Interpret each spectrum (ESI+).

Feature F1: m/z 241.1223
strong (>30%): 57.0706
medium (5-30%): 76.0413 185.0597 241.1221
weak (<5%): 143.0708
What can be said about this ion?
Ion C16H17O2+, likely [M+H]+ of C16H16O2; structure open. Retention time: 6.7 min.
Peak assignments: 57.0706 C4H9+; 185.0597 C12H9O2+ (C4H8 lost); 241.1221 precursor
Ranked candidates for C16H16O2 [M+H]+: 2-(2-methylpropyl)dibenzo-p-dioxin, CC(C)Cc1ccc2c(c1)Oc1ccccc1O2 24%; 2-tert-butyldibenzo-p-dioxin, CC(C)(C)c1ccc2c(c1)Oc1ccccc1O2 7%; 1-tert-butyldibenzo-p-dioxin, CC(C)(C)c1cccc2c1Oc1ccccc1O2 5%; something else 64%

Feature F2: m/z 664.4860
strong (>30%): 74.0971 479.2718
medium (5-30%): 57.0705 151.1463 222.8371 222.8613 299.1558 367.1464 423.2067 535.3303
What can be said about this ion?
Best ion formula, uncertain: C42H67NO3P+. Retention time: 7.2 min.
Peak assignments: 57.0705 C4H9+; 367.1464 C22H24O3P+; 479.2718 C30H40O3P+

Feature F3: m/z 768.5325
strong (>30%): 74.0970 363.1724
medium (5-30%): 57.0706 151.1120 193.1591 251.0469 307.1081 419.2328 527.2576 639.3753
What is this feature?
Low-mass fragments fit 151.1120 C10H15O+, 74.0970 C4H12N+. Retention time: 7.2 min.

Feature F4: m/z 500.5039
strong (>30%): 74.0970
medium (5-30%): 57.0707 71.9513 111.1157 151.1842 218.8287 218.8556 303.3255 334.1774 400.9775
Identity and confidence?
Best ion formula, uncertain: C31H66NO3+. Retention time: 6.9 min.
Peak assignments: 57.0707 C4H9+; 74.0970 C4H12N+
Ranked candidates: dodecyl 12-methoxyoctadecanoate, CCCCCCCCCCCCOC(=O)CCCCCCCCCCC(CCCCCC)OC as [M+NH4]+ 11%; 17,17-diheptoxyheptadec-3-en-1-ol, CCCCCCCOC(CCCCCCCCCCCCC=CCCO)OCCCCCCC as [M+NH4]+ 6%; 3-(tert-butylamino)-2,3-didodecoxypropan-1-ol, CCCCCCCCCCCCOC(CO)C(NC(C)(C)C)OCCCCCCCCCCCC as [M+H]+ 4%; 9-hydroxyoctadecyl 3-butylnonanoate, CCCCCCCCCC(O)CCCCCCCCOC(=O)CC(CCCC)CCCCCC as [M+NH4]+ 4%; something else 75%

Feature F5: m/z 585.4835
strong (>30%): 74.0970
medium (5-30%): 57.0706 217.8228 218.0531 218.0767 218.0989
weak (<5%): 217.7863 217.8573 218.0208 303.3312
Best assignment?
Low-mass fragments fit 74.0970 C4H12N+. Tentative formulas, best first: C33H65N2O6+ (score 0.16, explains 36%). Retention time: 7.0 min.

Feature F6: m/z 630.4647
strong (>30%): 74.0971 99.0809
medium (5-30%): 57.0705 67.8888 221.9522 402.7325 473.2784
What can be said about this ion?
Low-mass fragments fit 99.0809 C6H11O+, 74.0971 C4H12N+, 57.0705 C4H9+. Tentative formulas, best first: C38H65NO4P+ (score 0.27, explains 68%). Retention time: 6.8 min.

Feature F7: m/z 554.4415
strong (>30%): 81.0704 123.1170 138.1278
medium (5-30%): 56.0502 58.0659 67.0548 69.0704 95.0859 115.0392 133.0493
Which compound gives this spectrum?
Best ion formula, uncertain: C32H60NO6+. Retention time: 7.2 min.
Peak assignments: 56.0502 C3H6N+; 58.0659 C3H8N+; 67.0548 C5H7+; 69.0704 C5H9+; 81.0704 C6H9+; 95.0859 C7H11+; 115.0392 C5H7O3+; 123.1170 C9H15+; 133.0493 C5H9O4+; 138.1278 C9H16N+

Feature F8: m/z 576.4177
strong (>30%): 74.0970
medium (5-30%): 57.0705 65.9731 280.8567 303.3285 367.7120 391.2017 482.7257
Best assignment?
Low-mass fragments fit 74.0970 C4H12N+, 57.0705 C4H9+. Tentative formulas, best first: C34H59NO4P+ (score 0.24, explains 44%). Retention time: 6.6 min.

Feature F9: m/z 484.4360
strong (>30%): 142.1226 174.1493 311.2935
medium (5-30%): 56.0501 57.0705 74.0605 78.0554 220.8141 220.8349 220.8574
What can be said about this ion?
Best ion formula, uncertain: C29H58NO4+. Class: Fatty Acyls. Retention time: 7.1 min.
Peak assignments: 56.0501 C3H6N+; 57.0705 C4H9+; 74.0605 C3H8NO+; 78.0554 C2H8NO2+; 142.1226 C8H16NO+; 174.1493 C9H20NO2+

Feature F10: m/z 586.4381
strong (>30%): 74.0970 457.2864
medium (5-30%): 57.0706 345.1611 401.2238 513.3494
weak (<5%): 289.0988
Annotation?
Low-mass fragments fit 74.0970 C4H12N+. Tentative formulas, best first: C36H61NO3P+ (score 0.16, explains 89%). Retention time: 6.6 min.

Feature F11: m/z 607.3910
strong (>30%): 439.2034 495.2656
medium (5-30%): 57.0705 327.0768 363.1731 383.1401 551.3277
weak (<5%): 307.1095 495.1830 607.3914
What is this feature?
Ion C38H56O4P+, likely [M+H]+ of C38H55O4P; structure open. Class: Organic phosphoric acids and derivatives. Retention time: 6.7 min.
Peak assignments: 57.0705 C4H9+; 363.1731 C20H28O4P+; 439.2034 C26H32O4P+; 495.2656 C30H40O4P+; 607.3914 precursor
Ranked candidates for C38H55O4P [M+H]+: CC(C)(C)c1ccc(OP(=O)(Oc2ccc(C(C)(C)C)cc2C(C)(C)C)Oc2ccc(C(C)(C)C)cc2C(C)(C)C)cc1 (in silico) 16%; (2-tert-butylphenyl) bis(2,4-ditert-butylphenyl) phosphate, CC(C)(C)c1ccc(OP(=O)(Oc2ccccc2C(C)(C)C)Oc2ccc(C(C)(C)C)cc2C(C)(C)C)c(C(C)(C)C)c1 4%; something else 80%

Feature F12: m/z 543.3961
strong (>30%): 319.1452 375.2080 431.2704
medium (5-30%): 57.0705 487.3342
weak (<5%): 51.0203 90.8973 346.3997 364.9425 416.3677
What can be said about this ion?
Best ion formula, uncertain: C34H56O3P+. Retention time: 7.1 min.

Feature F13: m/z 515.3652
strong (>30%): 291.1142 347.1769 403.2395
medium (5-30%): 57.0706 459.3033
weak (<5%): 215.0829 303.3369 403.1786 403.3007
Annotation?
Ion C32H52O3P+, likely [M+H]+ of C32H51O3P; structure open. Class: Benzene and substituted derivatives. Retention time: 6.8 min.
Peak assignments: 57.0706 C4H9+; 291.1142 C16H20O3P+; 347.1769 C20H28O3P+; 403.2395 C24H36O3P+; 459.3033 C28H44O3P+ (C4H8 lost)
Ranked candidates for C32H51O3P [M+H]+: Irgafos 38, CCOP(Oc1c(C)cc(C(C)(C)C)cc1C(C)(C)C)Oc1c(C)cc(C(C)(C)C)cc1C(C)(C)C 21%; CCCCOP(Oc1ccc(C(C)(C)C)cc1C(C)(C)C)Oc1ccc(C(C)(C)C)cc1C(C)(C)C (in silico) 7%; tert-butyl bis(2,4-ditert-butylphenyl) phosphite, CC(C)(C)OP(Oc1ccc(C(C)(C)C)cc1C(C)(C)C)Oc1ccc(C(C)(C)C)cc1C(C)(C)C 7%; something else 65%

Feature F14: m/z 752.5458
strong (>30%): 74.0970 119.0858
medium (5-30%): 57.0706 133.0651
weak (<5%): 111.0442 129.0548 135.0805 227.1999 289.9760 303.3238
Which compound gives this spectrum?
Tentative formulas, best first: C46H74NO7+ (score 0.65, explains 70%). Top candidate: [M+H]+ of C46H73NO7. Under C46H74NO7+: fragment formulas: 133.0651 C9H9O+, 119.0858 C9H11+, 74.0970 C4H12N+, 57.0706 C4H9+. Retention time: 6.8 min.

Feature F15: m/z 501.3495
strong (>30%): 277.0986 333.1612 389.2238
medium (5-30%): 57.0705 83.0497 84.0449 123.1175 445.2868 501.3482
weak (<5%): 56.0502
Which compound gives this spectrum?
Ion C31H50O3P+, likely [M+H]+ of C31H49O3P; structure open. Class: Benzene and substituted derivatives. Retention time: 6.7 min.
Peak assignments: 57.0705 C4H9+; 123.1175 C9H15+; 277.0986 C15H18O3P+; 333.1612 C19H26O3P+; 389.2238 C23H34O3P+; 445.2868 C27H42O3P+ (C4H8 lost); 501.3482 precursor

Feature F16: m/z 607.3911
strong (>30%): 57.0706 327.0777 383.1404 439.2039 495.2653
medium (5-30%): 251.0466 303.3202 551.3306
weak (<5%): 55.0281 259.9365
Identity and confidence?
Ion C38H56O4P+, likely [M+H]+ of C38H55O4P; structure open. Class: Organic phosphoric acids and derivatives. Retention time: 7.4 min.
Peak assignments: 57.0706 C4H9+; 251.0466 C12H12O4P+; 383.1404 C22H24O4P+; 439.2039 C26H32O4P+; 551.3306 C34H48O4P+ (C4H8 lost)
Ranked candidates for C38H55O4P [M+H]+: CC(C)(C)c1ccc(OP(=O)(Oc2ccc(C(C)(C)C)cc2C(C)(C)C)Oc2ccc(C(C)(C)C)cc2C(C)(C)C)cc1 (in silico) 15%; (2-tert-butylphenyl) bis(2,4-ditert-butylphenyl) phosphate, CC(C)(C)c1ccc(OP(=O)(Oc2ccccc2C(C)(C)C)Oc2ccc(C(C)(C)C)cc2C(C)(C)C)c(C(C)(C)C)c1 14%; something else 71%

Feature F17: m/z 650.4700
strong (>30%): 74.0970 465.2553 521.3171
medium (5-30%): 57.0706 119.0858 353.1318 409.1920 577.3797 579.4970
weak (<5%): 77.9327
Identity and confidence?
Low-mass fragments fit 119.0858 C9H11+, 74.0970 C4H12N+. Retention time: 6.9 min.

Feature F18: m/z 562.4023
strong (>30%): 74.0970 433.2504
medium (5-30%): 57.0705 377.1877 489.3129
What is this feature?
Low-mass fragments fit 74.0970 C4H12N+. Tentative formulas, best first: C33H57NO4P+ (score 0.22, explains 88%). Retention time: 6.7 min.

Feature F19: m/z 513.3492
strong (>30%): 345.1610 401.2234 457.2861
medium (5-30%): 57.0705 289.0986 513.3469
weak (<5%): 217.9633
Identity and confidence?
Best ion formula, uncertain: C32H50O3P+. Retention time: 6.6 min.

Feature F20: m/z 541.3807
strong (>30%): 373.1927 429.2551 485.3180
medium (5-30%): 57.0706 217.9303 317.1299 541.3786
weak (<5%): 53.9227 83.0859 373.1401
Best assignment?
Best ion formula, uncertain: C34H54O3P+. Class: Benzene and substituted derivatives. Retention time: 6.8 min.
Peak assignments: 57.0706 C4H9+; 317.1299 C18H22O3P+; 373.1927 C22H30O3P+; 429.2551 C26H38O3P+; 485.3180 C30H46O3P+ (C4H8 lost); 541.3786 precursor

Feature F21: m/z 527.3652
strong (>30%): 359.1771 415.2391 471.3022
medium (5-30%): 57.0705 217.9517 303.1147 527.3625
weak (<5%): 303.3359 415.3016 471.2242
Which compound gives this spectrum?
Best ion formula, uncertain: C33H52O3P+. Class: Benzene and substituted derivatives. Retention time: 6.7 min.
Peak assignments: 57.0705 C4H9+; 303.1147 C17H20O3P+; 359.1771 C21H28O3P+; 471.3022 C29H44O3P+ (C4H8 lost); 527.3625 precursor
Ranked candidates for C33H51O3P [M+H]+: CCCCC(CC)COp1oc2c(C)cc(C(C)(C)C)cc2c2cc(C(C)(C)C)cc(C(C)(C)C)c2o1 4%; CCCCOP1Oc2c(cc(C(C)(C)C)cc2C(C)(C)C)Cc2cc(C(C)(C)C)cc(C(C)(C)C)c2O1 (in silico) 3%; CC(C)(C)c1cc2c(c(C(C)(C)C)c1)OP(=O)(Oc1c(C(C)(C)C)cc(C(C)(C)C)cc1C(C)(C)C)C2 3%; CC(C)(C)OP1Oc2c(cc(C(C)(C)C)cc2C(C)(C)C)Cc2cc(C(C)(C)C)cc(C(C)(C)C)c2O1 3%; something else 87%

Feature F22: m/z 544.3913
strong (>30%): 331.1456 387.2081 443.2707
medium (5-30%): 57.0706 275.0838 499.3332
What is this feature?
Tentative formulas, best first: C33H55NO3P+ (score 0.19, explains 88%). Retention time: 6.6 min.

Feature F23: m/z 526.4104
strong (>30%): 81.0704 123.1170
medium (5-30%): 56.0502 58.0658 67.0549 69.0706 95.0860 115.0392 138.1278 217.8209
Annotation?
Best ion formula, uncertain: C30H56NO6+. Retention time: 6.8 min.
Peak assignments: 56.0502 C3H6N+; 58.0658 C3H8N+; 67.0549 C5H7+; 69.0706 C5H9+; 81.0704 C6H9+; 95.0860 C7H11+; 115.0392 C5H7O3+; 123.1170 C9H15+; 138.1278 C9H16N+

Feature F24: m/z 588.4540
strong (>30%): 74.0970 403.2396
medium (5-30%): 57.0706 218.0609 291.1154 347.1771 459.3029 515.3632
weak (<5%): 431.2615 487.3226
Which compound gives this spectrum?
Low-mass fragments fit 74.0970 C4H12N+. Tentative formulas, best first: C36H63NO3P+ (score 0.17, explains 69%). Retention time: 6.8 min.

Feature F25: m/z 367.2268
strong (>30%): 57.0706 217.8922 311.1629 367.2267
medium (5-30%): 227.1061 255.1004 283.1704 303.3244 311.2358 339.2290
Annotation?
Best ion formula, uncertain: C24H31O3+. Possibly formed in the source. Retention time: 6.7 min.

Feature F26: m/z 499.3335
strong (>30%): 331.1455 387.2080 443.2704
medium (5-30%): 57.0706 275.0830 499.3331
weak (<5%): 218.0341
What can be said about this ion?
Best ion formula, uncertain: C31H48O3P+. Class: Benzene and substituted derivatives. Retention time: 6.6 min.
Peak assignments: 57.0706 C4H9+; 275.0830 C15H16O3P+; 331.1455 C19H24O3P+; 387.2080 C23H32O3P+; 499.3331 precursor

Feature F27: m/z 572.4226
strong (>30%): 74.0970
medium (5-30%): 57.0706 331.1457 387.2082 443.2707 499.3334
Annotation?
Low-mass fragments fit 74.0970 C4H12N+. Tentative formulas, best first: C35H59NO3P+ (score 0.19, explains 85%). Retention time: 6.6 min.

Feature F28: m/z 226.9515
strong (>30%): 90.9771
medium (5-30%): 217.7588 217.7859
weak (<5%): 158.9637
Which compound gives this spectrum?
Likely inorganic or metal-containing ion. Retention time: 6.8 min.

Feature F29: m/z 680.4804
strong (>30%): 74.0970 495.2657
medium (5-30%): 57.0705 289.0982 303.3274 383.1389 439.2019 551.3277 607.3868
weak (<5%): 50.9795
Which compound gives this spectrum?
Best ion formula, uncertain: C42H67NO4P+. Retention time: 7.3 min.
Peak assignments: 57.0705 C4H9+; 495.2657 C30H40O4P+

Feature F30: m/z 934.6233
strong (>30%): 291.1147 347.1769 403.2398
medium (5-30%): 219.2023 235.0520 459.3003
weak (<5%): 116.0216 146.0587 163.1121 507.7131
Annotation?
Best ion formula, uncertain: C56H90NO6P2+. Class: Benzene and substituted derivatives. This ion alone may not settle the call. Retention time: 6.5 min.
Peak assignments: 235.0520 C12H12O3P+; 291.1147 C16H20O3P+; 347.1769 C20H28O3P+; 403.2398 C24H36O3P+; 459.3003 C21H49O6P2+

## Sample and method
Listed for the study as a whole: Botrytis cinerea, Bacillus subtilis
MS platform: Q Exactive HF
Run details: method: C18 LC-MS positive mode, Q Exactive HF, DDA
Title: Botrytis-Bacillus - Interaction
Tags: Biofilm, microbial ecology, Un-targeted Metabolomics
